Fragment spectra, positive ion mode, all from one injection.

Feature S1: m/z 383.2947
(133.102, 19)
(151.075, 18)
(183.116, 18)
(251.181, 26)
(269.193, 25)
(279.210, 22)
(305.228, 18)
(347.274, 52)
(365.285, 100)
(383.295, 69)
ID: Composition C26H39O2+; not identified further. tR 361 s.

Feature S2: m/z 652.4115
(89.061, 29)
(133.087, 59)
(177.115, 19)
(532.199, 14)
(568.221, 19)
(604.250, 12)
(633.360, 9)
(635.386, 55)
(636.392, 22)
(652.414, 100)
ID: [M+NH4]+ of C28H58O15, probably HO-PEG14-OH, OCCOCCOCCOCCOCCOCCOCCOCCOCCOCCOCCOCCOCCOCCO. tR 270 s.

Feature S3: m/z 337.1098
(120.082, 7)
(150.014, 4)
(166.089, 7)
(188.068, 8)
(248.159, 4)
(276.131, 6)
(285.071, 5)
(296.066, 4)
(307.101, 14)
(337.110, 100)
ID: Neutral losses: CH2O to 307.101. Small ions: 120.082 C8H10N+. No formula scored well. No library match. tR 243 s.

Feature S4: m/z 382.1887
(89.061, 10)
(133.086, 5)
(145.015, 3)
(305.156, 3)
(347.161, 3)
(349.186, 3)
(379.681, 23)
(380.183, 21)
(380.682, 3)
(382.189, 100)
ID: Small ions: 89.061 C4H9O2+. No formula scored well. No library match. tR 272 s.

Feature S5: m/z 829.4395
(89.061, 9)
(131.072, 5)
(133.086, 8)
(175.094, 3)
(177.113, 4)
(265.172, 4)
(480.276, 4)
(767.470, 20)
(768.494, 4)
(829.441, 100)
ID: Small ions: 131.072 C6H11O3+, 89.061 C4H9O2+. No formula scored well. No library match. tR 283 s.

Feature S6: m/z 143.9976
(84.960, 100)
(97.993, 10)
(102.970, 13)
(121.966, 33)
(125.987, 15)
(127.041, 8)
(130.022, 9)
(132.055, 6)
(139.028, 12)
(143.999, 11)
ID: Neutral losses: H2O to 125.987, CH2O2 to 97.993. No formula scored well. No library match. tR 259 s.

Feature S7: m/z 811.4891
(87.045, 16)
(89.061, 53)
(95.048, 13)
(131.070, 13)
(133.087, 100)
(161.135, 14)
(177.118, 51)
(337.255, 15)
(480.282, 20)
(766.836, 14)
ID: Likely formula C36H74O19 ([M+H]+, ion C36H75O19+). This scan alone may not settle the call. (p = 0.72). tR 290 s.
Assigned peaks: 87.045 C4H7O2+; 89.061 C4H9O2+; 133.087 C6H13O3+; 337.255 C24H33O+
Chance of each structure for C36H74O19 [M+H]+: OCCOCCOCCOCCOCCOCCOCCOCCOCCOCCOCCOCCOCCOCCOCCOCCOCCOCCO 0.11; other 0.89

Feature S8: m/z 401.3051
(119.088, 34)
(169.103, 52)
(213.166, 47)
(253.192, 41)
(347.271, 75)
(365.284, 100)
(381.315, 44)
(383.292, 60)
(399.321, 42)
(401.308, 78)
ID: Likely formula C26H40O3 ([M+H]+, ion C26H41O3+). Some main peaks are unassigned, so the spectrum may be mixed. tR 361 s.

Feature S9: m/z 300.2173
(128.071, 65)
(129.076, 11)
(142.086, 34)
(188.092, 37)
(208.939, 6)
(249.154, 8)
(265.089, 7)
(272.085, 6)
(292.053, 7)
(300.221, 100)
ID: Best ion formula, uncertain: C16H30NO4+. (p = 0.78). tR 349 s.
Assigned peaks: 128.071 C6H10NO2+ loss of C10H20O2; 142.086 C7H12NO2+ loss of C9H18O2; 300.221 precursor

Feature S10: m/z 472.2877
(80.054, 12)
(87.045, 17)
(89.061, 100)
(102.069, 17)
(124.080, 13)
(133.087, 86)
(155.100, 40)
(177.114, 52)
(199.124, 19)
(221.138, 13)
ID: Small ions: 133.087 C6H13O3+, 89.061 C4H9O2+, 87.045 C4H7O2+. No formula scored well. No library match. tR 301 s.

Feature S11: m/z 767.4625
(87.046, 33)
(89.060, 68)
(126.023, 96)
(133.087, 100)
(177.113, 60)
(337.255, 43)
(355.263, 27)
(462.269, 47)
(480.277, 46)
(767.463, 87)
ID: Small ions: 133.087 C6H13O3+, 89.060 C4H9O2+. No formula scored well. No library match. tR 284 s.

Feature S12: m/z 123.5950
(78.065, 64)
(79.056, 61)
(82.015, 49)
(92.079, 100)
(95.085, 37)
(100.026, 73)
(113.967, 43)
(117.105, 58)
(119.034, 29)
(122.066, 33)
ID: No formula scored well. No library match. tR 249 s.

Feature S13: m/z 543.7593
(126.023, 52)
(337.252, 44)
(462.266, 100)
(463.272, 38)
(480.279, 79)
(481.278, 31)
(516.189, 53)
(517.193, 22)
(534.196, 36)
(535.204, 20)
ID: No formula scored well. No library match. tR 339 s.

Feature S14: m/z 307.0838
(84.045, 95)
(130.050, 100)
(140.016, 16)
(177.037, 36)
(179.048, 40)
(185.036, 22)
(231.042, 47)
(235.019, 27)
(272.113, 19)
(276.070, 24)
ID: Small ions: 84.045 C4H6NO+. No formula scored well. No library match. tR 245 s.

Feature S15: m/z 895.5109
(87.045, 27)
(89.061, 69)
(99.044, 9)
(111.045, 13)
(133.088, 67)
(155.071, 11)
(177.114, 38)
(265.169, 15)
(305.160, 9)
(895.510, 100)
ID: Small ions: 111.045 C6H7O2+, 89.061 C4H9O2+, 87.045 C4H7O2+. No formula scored well. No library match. tR 291 s.

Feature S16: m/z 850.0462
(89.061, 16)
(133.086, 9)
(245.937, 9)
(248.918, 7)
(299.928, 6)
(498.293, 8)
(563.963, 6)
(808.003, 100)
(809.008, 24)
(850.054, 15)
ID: Neutral losses: C3H6 to 808.003. Small ions: 89.061 C4H9O2+. No formula scored well. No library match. tR 333 s.

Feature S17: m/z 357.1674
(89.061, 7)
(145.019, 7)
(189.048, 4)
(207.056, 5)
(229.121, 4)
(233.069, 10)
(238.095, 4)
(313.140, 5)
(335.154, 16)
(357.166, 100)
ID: No formula scored well. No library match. tR 268 s.

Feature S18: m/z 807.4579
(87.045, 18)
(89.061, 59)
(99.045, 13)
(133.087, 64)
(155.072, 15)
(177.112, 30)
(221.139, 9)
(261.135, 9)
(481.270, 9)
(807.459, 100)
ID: Small ions: 133.087 C6H13O3+, 89.061 C4H9O2+, 87.045 C4H7O2+. No formula scored well. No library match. tR 282 s.

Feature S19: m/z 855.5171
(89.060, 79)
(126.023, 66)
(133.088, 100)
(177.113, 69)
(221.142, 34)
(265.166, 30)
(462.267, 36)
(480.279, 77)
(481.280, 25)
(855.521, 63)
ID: Small ions: 89.060 C4H9O2+. No formula scored well. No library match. tR 293 s.

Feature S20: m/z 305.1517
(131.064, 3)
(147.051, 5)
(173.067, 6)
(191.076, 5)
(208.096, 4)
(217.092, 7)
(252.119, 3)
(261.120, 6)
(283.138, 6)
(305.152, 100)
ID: No formula scored well. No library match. tR 253 s.

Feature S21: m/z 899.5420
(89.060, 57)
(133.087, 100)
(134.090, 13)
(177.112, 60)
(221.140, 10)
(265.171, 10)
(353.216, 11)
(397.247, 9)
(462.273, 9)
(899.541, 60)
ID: Small ions: 133.087 C6H13O3+, 89.060 C4H9O2+. No formula scored well. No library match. tR 297 s.

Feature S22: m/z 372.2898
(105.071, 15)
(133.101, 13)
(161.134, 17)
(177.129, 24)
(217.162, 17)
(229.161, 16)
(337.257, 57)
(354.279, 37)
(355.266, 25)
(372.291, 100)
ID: Composition C24H38NO2+; not identified further. tR 341 s.

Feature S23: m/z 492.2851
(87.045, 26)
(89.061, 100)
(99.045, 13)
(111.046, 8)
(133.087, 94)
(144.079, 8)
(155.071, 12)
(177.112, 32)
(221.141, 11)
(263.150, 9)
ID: Small ions: 155.071 C8H11O3+, 133.087 C6H13O3+, 111.046 C6H7O2+, 99.045 C5H7O2+, 89.061 C4H9O2+, 87.045 C4H7O2+. No formula scored well. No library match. tR 298 s.

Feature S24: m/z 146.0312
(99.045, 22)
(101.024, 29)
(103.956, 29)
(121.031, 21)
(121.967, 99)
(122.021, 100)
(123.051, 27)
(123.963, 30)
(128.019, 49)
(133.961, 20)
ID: Small ions: 101.024 C4H5O3+. No formula scored well. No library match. tR 251 s.

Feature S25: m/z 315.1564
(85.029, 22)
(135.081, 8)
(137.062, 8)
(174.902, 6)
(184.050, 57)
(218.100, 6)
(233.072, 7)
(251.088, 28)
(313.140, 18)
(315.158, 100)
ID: Best ion formula, uncertain: C17H24NaO4+. tR 265 s.

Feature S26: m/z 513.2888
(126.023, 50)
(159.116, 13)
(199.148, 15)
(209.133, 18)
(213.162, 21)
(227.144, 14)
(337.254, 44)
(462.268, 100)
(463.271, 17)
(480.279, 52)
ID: Best ion formula, uncertain: C27H45O7S+. This ion alone may not settle the call. (p = 0.74). tR 351 s.
Assigned peaks: 209.133 C16H17+; 227.144 C16H19O+; 337.254 C24H33O+ loss of C3H12O6S

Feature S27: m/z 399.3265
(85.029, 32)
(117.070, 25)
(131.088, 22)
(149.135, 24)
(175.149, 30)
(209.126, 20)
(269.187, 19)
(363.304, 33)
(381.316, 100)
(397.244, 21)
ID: Composition C27H43O2+; not identified further. tR 349 s.

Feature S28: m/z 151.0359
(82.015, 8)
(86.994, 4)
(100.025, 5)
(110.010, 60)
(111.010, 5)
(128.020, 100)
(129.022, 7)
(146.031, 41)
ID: Probably not a sample metabolite as such: magnesium adduct ion, MgC5H7N2O2+. (p = 0.56). tR 252 s.

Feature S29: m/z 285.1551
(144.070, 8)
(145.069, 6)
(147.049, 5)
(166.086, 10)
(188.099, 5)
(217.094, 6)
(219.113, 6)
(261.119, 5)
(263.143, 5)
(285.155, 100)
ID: Neutral losses: C5H8 to 217.094. No formula scored well. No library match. tR 257 s.

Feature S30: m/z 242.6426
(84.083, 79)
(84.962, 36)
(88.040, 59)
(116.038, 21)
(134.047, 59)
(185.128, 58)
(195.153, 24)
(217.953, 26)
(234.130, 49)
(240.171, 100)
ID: No formula scored well. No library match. tR 258 s.

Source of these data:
Species: Mus musculus
MS platform: maXis 4G
Study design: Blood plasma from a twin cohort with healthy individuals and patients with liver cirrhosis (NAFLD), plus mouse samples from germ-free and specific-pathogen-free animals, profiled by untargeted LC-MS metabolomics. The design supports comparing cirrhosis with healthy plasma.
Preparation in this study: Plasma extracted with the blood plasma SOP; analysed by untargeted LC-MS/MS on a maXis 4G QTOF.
Group: germ-free mouse
Data set: Nobel twin study blood plasma
Tags: blood, serum, twins, NAFLD, Cirrhosis
